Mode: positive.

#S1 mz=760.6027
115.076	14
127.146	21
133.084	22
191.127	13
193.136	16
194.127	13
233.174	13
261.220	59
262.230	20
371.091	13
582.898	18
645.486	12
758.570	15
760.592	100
Low-mass fragments fit 127.146 C9H19+. No formula scored well. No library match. Retention time: 525 s.

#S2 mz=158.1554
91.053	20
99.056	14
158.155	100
Tentative composition C9H20NO+. A better scan would help confirm this. Retention time: 539 s.

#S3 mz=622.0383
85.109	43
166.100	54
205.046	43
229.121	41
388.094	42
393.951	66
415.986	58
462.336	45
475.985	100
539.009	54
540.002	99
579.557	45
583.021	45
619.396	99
Losses from the precursor: C6H10O4 to 475.985. No formula scored well. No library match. Retention time: 560 s.

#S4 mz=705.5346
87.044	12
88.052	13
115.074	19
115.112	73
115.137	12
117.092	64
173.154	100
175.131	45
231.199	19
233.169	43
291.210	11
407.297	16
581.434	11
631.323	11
Low-mass fragments fit 87.044 C4H7O2+. No formula scored well. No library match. Retention time: 581 s.

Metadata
Source: Homo sapiens
Mass spectrometer: maXis
Preparation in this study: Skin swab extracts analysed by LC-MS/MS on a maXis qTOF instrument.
Material: skin swab extract
Study: skin swabs
MassIVE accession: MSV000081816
